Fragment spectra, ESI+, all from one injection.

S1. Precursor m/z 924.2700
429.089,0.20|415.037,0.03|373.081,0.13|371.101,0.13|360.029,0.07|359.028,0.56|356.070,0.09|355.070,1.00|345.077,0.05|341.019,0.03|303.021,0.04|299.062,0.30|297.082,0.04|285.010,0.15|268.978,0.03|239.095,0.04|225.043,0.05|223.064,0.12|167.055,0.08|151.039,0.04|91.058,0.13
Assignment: Likely siloxane background ion. Observed at 4117 s.

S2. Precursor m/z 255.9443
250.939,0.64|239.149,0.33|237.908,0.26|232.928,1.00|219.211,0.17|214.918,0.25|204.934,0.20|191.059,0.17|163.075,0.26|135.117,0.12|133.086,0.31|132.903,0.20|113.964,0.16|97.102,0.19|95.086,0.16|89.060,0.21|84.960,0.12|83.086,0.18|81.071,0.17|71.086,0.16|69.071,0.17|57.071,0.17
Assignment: No confident match or formula. Observed at 4122 s.

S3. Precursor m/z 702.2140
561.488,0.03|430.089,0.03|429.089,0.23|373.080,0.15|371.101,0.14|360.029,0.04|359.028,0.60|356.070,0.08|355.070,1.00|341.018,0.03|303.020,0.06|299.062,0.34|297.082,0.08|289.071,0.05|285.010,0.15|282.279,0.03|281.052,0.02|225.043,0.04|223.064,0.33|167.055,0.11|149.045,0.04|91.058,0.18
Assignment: Likely siloxane background ion. Observed at 4107 s.

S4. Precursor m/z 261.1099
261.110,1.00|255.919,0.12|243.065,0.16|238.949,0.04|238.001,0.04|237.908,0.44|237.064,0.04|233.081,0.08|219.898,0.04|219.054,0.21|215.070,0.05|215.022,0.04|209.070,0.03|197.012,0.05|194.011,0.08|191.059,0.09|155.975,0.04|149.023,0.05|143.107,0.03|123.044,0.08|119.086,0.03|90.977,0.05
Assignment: Low-mass fragments fit 143.107 C8H15O2+, 123.044 C7H7O2+, 119.086 C9H11+. Observed at 4112 s.

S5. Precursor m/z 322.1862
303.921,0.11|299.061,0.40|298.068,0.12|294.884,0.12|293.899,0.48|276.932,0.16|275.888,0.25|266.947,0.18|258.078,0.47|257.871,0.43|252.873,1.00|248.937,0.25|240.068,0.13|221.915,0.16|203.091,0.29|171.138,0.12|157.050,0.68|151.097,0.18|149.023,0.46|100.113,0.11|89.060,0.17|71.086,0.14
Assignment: Ion C14H28NO7+, likely [M+NH4]+ of C14H24O7; structure open. Much of the strong signal is not assigned to this ion. Observed at 4146 s.

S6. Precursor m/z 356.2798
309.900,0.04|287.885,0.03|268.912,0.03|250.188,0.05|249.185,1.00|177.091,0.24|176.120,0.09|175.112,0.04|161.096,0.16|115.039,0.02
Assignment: Ion C20H38NO4+, likely [M+NH4]+ of C20H34O4; structure open. Much of the strong signal is not assigned to this ion. Observed at 4127 s.

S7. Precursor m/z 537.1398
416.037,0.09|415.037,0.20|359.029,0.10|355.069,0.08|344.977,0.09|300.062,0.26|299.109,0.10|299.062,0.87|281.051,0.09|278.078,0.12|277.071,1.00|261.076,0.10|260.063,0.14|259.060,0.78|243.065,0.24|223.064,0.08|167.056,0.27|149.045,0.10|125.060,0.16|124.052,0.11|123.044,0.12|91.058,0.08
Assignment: Ion C28H25O11+, likely [M+H]+ of C28H24O11; structure open. Observed at 4115 s.
Peaks:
123.044: C7H7O2+
124.052: C7H8O2+•
125.060: C7H9O2+
149.045: C5H9O5+
167.056: C5H11O6+
243.065: C14H11O4+
259.060: C14H11O5+
261.076: C14H13O5+
277.071: C14H13O6+
281.051: C9H13O10+
299.062: C9H15O11+

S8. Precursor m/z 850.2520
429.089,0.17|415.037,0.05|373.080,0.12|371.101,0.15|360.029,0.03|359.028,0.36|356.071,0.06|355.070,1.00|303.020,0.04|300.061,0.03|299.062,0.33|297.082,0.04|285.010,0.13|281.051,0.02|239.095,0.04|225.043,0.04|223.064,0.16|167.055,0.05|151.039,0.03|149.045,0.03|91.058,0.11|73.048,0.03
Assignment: Likely siloxane background ion. Observed at 4108 s.

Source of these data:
Organism or sample type: Aspergillus nidulans
MS platform: Q Exactive
Preparation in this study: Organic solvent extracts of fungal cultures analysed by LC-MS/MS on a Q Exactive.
Sample: extract: organic solvent extract; strain: FGSC A4; genotype: rpdA knockdown
Data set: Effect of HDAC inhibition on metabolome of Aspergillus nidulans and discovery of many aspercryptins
